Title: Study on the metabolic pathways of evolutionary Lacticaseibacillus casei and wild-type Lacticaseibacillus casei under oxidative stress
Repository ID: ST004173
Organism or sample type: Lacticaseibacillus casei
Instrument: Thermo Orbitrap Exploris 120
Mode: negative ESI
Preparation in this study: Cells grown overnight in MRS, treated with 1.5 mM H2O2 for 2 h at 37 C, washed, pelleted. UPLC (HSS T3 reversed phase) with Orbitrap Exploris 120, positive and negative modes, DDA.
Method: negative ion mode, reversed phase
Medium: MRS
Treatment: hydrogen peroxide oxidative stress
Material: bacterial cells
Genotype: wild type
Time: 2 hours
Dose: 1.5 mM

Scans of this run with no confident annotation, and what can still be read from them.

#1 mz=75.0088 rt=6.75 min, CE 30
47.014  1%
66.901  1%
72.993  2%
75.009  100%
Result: Likely formula C2H4O3 ([M-H]-, ion C2H3O3-).

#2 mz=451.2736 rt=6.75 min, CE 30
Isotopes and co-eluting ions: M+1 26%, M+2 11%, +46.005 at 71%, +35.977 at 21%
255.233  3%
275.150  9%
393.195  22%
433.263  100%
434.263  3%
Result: Mass differences fit H2O to 433.263. Candidate ion formulas, none certain: C22H43O7S- (91% of fragment height). If right, neutral C22H44O7S, [M-H]-. If C22H43O7S-: main product ions: 433.263 C22H41O6S-, 393.195 C18H33O7S-, 275.150 C13H23O6-.

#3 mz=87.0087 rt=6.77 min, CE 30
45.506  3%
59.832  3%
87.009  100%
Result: The ion is C3H3O3-. This scan alone may not settle the call.

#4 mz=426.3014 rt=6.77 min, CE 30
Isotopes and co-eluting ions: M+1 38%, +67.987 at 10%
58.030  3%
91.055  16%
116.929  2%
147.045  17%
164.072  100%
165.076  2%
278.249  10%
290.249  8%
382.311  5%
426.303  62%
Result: A weak lead: FA 18:2 amide of phenylalanine, C27H41NO3, [M-H]-.
Fragment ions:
- 91.055 C7H7-
- 147.045 C9H7O2-
- 164.072 C9H10NO2-
- 278.249 C18H32NO-
- 290.249 C19H32NO-
- 382.311 C26H40NO-
- 426.303 C27H40NO3- (precursor)

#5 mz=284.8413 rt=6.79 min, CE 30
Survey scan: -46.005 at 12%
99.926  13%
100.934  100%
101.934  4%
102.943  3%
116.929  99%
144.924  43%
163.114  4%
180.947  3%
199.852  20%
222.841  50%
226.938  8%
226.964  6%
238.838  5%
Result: Likely inorganic or metal-containing ion.

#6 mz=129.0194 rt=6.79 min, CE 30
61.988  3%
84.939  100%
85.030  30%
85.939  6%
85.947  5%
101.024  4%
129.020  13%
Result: Likely formula C5H6O4 ([M-H]-, ion C5H5O4-). Much of the strong signal is not assigned to this ion. The spectrum may be mixed.

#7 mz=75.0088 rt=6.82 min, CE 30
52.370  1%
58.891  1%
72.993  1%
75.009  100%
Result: The ion is C2H3O3-. This scan alone may not settle the call.

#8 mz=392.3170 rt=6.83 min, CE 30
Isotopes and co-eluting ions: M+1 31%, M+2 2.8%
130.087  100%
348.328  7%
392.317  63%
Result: Likely the lipid FA 18:2 amide of leucine (C24H43NO3, [M-H]-).
Fragment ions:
- 130.087 C6H12NO2-
- 348.328 C23H42NO-
- 392.317 C24H42NO3- (precursor)

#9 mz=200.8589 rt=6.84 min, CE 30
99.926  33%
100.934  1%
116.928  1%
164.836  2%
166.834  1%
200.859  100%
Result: Likely inorganic or metal-containing ion.

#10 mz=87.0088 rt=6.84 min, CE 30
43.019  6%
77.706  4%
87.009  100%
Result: The ion is C3H3O3-. This scan alone may not settle the call.
Fragment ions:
- 43.019 C2H3O-
- 87.009 C3H3O3- (precursor)

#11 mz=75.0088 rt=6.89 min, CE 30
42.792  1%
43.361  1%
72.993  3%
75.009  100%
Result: The ion is C2H3O3-. This scan alone may not settle the call.

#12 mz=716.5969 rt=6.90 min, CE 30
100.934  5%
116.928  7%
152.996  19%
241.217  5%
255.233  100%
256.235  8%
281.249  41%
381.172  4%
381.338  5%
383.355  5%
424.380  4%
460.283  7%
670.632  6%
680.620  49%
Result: Likely formula C42H83NO5 ([M+Cl]-, ion C42H83ClNO5-). The spectrum may be mixed.
Fragment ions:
- 152.996 C4H6ClO4-
- 241.217 C15H29O2-
- 255.233 C16H31O2-
- 281.249 C18H33O2-
- 381.338 C24H45O3-
- 424.380 C26H50NO3-
- 680.620 C42H82NO5-

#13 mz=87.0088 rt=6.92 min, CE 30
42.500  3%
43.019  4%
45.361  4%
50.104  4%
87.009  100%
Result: The ion is C3H3O3-. This scan alone may not settle the call.

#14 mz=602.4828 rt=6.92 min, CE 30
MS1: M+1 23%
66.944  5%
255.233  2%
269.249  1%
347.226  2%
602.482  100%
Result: Best ion formula, uncertain: C34H68NO5S-.

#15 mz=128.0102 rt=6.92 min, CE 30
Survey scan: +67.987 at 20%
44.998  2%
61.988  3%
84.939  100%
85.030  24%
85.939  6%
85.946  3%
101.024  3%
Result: Likely formula C3H3N3O3 ([M-H]-, ion C3H2N3O3-). Much of the strong signal is not assigned to this ion.

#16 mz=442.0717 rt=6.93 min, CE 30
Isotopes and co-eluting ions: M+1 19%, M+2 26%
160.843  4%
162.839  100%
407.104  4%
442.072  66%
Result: Likely inorganic or metal-containing ion.

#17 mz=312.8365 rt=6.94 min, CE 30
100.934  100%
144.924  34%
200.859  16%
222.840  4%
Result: Likely inorganic or metal-containing ion.

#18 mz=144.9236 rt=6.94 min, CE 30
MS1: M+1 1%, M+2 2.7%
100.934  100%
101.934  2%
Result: Likely inorganic or metal-containing ion. This scan alone may not settle the call.

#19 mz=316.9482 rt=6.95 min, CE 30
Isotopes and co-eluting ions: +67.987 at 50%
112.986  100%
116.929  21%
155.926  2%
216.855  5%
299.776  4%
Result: Likely inorganic or metal-containing ion.

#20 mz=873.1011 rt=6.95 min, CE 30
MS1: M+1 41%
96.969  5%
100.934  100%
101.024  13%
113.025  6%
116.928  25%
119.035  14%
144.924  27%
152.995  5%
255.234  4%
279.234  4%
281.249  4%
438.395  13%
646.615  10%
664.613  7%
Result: By mass alone: 119.035 C4H7O4-, 101.024 C4H5O3-.

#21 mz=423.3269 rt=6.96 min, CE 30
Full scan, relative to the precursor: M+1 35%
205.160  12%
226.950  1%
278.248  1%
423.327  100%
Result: Likely formula C29H44O2 ([M-H]-, ion C29H43O2-).
Ranked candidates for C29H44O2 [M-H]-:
- CC(C)(C)c1cc(Cc2cc(C(C)(C)C)cc(C(C)(C)C)c2O)c(O)c(C(C)(C)C)c1: 0.11
- CC(C)(C)CC(C)(C)c1ccc(O)c(Cc2cc(C(C)(C)CC(C)(C)C)ccc2O)c1: 0.07
- not listed: 0.82
Fragment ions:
- 205.160 C14H21O-
- 423.327 C29H43O2- (precursor)

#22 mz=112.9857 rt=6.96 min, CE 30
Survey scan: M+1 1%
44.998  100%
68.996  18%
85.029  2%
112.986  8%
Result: Best ion formula, uncertain: C2F3O2-. Much of the strong signal is not assigned to this ion.

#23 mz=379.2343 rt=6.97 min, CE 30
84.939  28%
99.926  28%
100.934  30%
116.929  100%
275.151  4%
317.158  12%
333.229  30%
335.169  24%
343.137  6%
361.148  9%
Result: The ion is C18H35O8-. This scan alone may not settle the call. Much of the strong signal is not assigned to this ion. The spectrum may be mixed.

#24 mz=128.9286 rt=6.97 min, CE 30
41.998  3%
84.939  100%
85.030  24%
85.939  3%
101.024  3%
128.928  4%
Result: Likely inorganic or metal-containing ion.

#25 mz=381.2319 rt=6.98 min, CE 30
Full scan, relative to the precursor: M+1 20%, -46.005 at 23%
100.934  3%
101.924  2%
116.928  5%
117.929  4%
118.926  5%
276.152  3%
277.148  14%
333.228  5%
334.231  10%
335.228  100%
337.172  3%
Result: The ion is C18H35O8-. What was isolated is the M+2 isotope of that ion.

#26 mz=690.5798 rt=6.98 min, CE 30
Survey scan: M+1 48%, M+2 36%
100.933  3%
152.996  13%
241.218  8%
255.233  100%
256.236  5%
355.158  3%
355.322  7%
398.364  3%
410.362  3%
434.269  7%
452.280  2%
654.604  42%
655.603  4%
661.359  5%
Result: A weak lead: Cer 40:0;O4, C40H81NO5, [M+Cl]-.
Fragment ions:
- 152.996 C4H6ClO4-
- 241.218 C15H29O2-
- 255.233 C16H31O2-
- 355.322 C22H43O3-
- 654.604 C40H80NO5-

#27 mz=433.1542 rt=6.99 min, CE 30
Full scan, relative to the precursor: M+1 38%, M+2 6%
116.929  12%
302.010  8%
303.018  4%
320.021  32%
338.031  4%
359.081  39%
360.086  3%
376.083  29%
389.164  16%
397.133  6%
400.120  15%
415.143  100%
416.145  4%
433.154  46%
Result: Mass differences fit H2O to 415.143, CO2 to 389.164. Candidate ion formulas, none certain: C19H29O9S- (78% of fragment height).

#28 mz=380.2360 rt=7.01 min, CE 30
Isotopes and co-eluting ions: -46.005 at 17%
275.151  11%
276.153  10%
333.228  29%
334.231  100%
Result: The ion is C18H35O8-. What was isolated is the M+1 isotope of that ion.

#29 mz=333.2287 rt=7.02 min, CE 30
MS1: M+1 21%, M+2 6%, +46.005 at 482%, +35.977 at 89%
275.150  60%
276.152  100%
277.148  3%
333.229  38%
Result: The ion is C17H33O6-. Another ion of the same compound would help confirm this. Much of the strong signal is not assigned to this ion.
